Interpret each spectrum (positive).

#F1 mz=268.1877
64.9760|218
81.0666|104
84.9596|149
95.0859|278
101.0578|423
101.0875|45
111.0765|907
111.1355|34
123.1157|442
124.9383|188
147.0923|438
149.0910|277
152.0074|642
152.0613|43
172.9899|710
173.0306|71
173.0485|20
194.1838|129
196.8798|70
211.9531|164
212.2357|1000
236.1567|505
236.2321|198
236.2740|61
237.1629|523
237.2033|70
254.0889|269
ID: Small ions: 123.1157 C9H15+. No confident formula. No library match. tR 910 s.

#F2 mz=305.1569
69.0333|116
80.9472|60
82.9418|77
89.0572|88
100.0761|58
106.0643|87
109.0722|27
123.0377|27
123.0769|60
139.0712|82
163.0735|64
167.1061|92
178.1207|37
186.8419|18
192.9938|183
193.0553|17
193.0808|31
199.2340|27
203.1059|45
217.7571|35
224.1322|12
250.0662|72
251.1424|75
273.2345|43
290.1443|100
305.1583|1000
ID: Small ions: 106.0643 C7H8N+, 100.0761 C5H10NO+. No confident formula. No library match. tR 912 s.

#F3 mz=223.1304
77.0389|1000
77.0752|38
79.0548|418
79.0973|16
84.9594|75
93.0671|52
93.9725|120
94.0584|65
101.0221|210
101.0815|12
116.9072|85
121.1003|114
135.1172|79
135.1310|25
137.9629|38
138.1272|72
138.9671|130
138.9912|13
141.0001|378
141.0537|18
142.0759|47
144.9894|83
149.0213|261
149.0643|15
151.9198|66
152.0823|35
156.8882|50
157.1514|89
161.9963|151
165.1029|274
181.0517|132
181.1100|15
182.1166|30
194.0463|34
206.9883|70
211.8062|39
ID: Small ions: 121.1003 C9H13+. No confident formula. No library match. tR 915 s.

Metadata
Sample origin: Homo sapiens
MS platform: 6540 Q-TOF LC/MS
Preparation in this study: Intracellular metabolites extracted with cold acetonitrile/water and methanol:ACN:water; HSS T3 C18 reversed-phase UPLC, Agilent 6540 Q-TOF, positive mode, data-dependent MS/MS.
Material: MAIT cells (CD161+ TCR Va7.2+), intracellular extract
Time: 16 h
Treatment: unstimulated control
Title: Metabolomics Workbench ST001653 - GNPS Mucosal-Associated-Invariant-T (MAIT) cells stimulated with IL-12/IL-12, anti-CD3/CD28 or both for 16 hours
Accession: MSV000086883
